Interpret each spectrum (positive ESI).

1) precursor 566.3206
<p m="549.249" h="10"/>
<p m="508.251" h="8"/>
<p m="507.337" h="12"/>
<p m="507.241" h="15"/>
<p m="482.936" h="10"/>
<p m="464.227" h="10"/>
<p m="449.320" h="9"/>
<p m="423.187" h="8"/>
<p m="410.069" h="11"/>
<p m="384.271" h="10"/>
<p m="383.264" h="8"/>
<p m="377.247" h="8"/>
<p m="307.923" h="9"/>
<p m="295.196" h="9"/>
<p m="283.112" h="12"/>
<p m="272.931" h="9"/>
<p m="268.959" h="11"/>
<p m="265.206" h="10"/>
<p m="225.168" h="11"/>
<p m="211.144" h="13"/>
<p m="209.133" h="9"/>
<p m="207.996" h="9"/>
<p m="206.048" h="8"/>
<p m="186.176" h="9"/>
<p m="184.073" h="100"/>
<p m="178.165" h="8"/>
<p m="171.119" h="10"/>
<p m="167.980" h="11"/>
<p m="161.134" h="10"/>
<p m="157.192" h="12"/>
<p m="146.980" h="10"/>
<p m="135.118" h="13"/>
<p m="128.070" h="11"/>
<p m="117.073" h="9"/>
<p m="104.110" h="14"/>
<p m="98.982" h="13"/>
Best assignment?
By mass alone: 135.118 C10H15+. No formula scored well. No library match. Observed at 392 s.

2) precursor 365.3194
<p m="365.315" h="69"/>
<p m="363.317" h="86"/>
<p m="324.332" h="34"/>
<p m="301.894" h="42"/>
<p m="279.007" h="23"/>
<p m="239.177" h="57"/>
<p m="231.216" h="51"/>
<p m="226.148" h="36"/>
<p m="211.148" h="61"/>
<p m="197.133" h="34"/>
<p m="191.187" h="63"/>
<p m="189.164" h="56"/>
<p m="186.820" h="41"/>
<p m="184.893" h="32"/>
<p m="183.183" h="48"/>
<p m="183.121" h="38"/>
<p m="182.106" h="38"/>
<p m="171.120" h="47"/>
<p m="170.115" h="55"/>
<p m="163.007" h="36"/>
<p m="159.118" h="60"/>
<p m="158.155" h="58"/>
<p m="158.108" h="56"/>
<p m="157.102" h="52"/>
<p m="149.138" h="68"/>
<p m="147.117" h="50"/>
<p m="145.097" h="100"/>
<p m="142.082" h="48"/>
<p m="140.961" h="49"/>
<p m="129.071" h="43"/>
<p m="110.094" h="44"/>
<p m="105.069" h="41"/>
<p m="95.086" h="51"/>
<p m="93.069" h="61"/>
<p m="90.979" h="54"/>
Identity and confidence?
By mass alone: 157.102 C12H13+, 147.117 C11H15+, 129.071 C10H9+, 105.069 C8H9+, 95.086 C7H11+. No formula scored well. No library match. Observed at 644 s.

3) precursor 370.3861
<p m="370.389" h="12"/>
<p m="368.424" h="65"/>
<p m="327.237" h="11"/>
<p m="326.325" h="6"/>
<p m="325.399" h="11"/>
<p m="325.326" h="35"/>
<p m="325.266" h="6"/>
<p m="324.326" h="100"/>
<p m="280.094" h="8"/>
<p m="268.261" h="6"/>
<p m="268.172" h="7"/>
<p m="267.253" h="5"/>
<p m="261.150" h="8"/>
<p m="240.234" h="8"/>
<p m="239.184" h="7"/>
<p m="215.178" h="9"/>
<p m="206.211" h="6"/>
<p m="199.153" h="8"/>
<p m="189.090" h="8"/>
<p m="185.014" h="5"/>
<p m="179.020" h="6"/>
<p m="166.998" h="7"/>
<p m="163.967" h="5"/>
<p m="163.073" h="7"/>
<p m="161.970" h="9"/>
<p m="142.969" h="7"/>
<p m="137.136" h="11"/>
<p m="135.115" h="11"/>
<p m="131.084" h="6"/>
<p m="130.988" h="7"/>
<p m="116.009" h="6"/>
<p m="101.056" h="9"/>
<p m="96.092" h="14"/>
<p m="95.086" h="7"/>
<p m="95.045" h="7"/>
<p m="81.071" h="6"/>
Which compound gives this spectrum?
Ion formula probably C23H49N2O+. What was isolated is the M+1 isotope of that ion. Observed at 494 s.

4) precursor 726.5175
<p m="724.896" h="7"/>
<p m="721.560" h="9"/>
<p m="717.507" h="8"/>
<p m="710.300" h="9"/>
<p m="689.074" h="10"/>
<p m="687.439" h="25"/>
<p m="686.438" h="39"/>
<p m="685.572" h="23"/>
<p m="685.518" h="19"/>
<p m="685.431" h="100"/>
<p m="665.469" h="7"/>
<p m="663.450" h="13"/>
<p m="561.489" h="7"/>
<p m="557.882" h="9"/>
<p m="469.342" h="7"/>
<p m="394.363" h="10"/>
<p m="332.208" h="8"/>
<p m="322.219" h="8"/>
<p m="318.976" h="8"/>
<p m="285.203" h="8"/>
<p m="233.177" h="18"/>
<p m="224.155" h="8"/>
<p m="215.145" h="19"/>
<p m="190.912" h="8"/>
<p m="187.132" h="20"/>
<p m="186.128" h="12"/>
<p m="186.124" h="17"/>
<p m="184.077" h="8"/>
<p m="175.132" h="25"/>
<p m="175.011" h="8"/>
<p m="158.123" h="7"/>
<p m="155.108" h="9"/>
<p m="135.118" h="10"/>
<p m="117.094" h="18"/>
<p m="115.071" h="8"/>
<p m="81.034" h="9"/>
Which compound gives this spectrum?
By mass alone: 135.118 C10H15+, 81.034 C5H5O+. No formula scored well. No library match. Observed at 572 s.

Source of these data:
Organism or sample type: Mus musculus
Acquired on: maXis
Sample metadata: extract: methanol-water (1:1); sex: female; health: healthy; genotype: specific pathogen free; method: extraction methanol-water (1:1); C18 positive ESI
Title: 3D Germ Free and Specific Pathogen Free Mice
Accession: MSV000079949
